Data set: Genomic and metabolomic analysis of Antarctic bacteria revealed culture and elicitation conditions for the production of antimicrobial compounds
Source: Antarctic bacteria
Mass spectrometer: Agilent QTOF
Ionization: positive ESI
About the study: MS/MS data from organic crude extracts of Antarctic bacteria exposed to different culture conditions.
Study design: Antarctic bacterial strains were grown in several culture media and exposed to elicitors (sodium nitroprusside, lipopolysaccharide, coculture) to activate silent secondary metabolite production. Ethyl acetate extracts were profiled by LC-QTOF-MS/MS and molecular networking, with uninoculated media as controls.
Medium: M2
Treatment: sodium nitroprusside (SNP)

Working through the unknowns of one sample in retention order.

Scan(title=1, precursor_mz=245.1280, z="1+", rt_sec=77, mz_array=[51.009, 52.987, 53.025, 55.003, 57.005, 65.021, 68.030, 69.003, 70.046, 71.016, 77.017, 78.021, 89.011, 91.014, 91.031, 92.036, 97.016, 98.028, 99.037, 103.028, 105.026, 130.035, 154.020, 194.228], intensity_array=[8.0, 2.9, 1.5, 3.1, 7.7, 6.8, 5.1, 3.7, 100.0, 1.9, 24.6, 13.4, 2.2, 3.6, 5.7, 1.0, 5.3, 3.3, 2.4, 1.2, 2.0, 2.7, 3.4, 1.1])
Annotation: Tentative composition C14H17N2O2+. A better scan would help confirm this. Some main peaks are unassigned, so the spectrum may be mixed.

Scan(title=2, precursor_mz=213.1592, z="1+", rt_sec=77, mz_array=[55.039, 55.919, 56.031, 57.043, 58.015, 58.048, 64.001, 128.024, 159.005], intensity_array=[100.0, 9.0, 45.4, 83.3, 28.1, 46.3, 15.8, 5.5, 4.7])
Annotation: Tentative composition C11H21N2O2+. A better scan would help confirm this. Some main peaks are unassigned, so the spectrum may be mixed.

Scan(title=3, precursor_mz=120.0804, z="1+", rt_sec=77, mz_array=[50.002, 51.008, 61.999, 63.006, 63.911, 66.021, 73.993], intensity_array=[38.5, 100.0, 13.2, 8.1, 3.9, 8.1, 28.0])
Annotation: Composition C8H10N+; not identified further. A better scan would help confirm this. Some main peaks are unassigned, so the spectrum may be mixed.

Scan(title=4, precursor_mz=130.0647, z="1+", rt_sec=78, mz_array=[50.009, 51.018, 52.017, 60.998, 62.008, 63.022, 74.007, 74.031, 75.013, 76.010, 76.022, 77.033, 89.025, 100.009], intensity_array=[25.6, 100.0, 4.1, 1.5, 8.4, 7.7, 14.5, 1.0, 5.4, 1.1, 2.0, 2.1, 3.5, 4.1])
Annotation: Tentative composition C9H8N+. Some main peaks are unassigned, so the spectrum may be mixed.

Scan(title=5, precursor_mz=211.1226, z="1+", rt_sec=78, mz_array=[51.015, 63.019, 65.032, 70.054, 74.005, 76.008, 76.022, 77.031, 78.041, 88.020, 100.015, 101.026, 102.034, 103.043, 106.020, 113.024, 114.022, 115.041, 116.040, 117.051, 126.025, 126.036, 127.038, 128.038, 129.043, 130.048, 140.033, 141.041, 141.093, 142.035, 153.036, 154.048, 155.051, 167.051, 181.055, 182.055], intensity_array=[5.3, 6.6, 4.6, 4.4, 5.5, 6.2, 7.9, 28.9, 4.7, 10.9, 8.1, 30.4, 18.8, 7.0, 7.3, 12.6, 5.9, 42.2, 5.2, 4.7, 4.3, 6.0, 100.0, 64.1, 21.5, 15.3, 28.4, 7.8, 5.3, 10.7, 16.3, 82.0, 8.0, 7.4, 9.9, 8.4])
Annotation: Tentative composition C14H15N2+. A better scan would help confirm this. Some main peaks are unassigned, so the spectrum may be mixed.

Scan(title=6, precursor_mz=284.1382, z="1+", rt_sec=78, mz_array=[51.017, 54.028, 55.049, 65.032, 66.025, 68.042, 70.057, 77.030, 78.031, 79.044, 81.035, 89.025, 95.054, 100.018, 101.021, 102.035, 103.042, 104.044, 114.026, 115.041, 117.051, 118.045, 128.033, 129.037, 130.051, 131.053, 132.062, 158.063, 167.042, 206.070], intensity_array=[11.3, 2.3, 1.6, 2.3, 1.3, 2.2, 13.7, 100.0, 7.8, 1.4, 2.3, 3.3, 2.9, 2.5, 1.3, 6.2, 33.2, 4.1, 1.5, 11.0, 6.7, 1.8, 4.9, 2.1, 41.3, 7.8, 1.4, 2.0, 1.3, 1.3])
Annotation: Composition C16H18N3O2+; not identified further. A better scan would help confirm this. Some main peaks are unassigned, so the spectrum may be mixed.

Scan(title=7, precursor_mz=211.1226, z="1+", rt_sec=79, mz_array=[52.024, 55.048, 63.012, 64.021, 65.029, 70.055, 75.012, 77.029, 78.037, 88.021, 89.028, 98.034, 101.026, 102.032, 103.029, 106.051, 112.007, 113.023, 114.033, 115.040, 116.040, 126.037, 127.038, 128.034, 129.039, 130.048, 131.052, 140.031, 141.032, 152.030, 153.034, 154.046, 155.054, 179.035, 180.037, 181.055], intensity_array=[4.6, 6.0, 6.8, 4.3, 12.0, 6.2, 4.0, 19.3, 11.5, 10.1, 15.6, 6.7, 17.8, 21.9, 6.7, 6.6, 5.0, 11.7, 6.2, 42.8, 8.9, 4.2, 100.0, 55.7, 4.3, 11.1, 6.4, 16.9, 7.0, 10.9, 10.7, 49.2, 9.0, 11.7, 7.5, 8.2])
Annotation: Tentative composition C14H15N2+. A better scan would help confirm this. Some main peaks are unassigned, so the spectrum may be mixed.

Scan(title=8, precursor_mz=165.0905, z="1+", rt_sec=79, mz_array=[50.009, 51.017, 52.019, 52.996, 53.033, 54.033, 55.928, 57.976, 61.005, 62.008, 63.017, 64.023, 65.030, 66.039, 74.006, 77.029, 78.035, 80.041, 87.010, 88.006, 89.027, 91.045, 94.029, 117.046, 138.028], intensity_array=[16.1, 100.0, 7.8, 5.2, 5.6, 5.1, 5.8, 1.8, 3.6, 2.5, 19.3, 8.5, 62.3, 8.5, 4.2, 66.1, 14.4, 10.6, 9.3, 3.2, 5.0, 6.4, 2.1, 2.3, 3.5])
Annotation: Tentative composition C10H13O2+. This ion alone may not settle the call. Some main peaks are unassigned, so the spectrum may be mixed.

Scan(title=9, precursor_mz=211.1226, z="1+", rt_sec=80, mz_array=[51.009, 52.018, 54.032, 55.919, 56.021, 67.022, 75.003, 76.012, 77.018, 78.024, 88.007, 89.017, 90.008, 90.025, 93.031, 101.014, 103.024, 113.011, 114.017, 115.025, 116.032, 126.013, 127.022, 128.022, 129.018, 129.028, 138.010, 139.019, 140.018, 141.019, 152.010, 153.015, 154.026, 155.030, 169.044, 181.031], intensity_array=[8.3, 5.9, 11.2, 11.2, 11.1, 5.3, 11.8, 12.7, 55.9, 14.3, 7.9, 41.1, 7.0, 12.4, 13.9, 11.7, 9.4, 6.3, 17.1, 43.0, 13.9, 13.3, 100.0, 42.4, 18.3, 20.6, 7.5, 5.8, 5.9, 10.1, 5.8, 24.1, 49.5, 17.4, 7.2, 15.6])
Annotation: Tentative composition C14H15N2+. A better scan would help confirm this. Some main peaks are unassigned, so the spectrum may be mixed.

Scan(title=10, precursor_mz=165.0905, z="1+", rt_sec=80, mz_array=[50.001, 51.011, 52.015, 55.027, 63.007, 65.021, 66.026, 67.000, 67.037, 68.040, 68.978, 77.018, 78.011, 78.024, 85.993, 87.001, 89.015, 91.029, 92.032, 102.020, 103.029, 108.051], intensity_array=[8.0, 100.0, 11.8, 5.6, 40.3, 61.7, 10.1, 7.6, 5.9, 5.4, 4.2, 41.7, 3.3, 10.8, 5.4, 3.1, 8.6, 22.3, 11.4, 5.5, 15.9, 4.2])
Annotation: Tentative composition C10H13O2+. This ion alone may not settle the call. Some main peaks are unassigned, so the spectrum may be mixed.

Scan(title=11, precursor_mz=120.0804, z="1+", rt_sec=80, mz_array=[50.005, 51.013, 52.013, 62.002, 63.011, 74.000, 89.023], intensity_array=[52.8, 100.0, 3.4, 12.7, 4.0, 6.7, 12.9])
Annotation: Composition C8H10N+; not identified further. A better scan would help confirm this. Some main peaks are unassigned, so the spectrum may be mixed.

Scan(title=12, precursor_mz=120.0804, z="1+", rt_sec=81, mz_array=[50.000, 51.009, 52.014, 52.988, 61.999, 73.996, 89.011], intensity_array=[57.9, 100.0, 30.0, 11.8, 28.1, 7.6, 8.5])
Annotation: Tentative composition C8H10N+. A better scan would help confirm this. Some main peaks are unassigned, so the spectrum may be mixed.

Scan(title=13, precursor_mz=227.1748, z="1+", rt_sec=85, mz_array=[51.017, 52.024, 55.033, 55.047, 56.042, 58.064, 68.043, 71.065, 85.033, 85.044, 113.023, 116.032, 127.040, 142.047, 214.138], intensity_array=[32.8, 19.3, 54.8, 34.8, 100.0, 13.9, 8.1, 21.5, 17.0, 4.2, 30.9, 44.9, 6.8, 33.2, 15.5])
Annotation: Tentative composition C12H23N2O2+. A better scan would help confirm this. Some main peaks are unassigned, so the spectrum may be mixed.

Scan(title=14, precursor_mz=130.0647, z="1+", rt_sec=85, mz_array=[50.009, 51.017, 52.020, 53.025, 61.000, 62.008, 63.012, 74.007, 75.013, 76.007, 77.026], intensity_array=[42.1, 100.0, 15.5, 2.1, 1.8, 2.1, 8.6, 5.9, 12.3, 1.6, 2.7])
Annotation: Tentative composition C9H8N+. Some main peaks are unassigned, so the spectrum may be mixed.

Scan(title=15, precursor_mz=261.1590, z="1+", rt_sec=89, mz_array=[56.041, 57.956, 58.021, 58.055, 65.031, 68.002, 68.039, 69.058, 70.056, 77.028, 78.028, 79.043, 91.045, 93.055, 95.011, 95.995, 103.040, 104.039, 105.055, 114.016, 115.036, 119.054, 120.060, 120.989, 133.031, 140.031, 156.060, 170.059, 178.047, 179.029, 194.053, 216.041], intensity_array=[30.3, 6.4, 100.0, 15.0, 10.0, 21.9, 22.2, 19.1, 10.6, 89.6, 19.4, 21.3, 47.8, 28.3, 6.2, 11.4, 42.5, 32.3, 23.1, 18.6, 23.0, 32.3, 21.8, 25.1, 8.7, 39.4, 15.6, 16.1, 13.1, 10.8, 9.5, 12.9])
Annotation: Tentative composition C15H21N2O2+. A better scan would help confirm this. Some main peaks are unassigned, so the spectrum may be mixed.

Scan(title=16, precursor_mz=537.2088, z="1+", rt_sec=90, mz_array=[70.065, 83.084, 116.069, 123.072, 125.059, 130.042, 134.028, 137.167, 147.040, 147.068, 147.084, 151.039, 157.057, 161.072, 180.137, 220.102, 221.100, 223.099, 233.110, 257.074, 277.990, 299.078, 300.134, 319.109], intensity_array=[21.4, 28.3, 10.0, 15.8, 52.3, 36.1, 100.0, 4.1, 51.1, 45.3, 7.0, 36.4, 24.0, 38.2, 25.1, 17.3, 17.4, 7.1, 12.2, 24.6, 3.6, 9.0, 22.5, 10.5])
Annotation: Small ions: 116.069 C5H10NO2+, 83.084 C6H11+, 70.065 C4H8N+. Commonly read as 70.065 (proline immonium), though other structures fit.
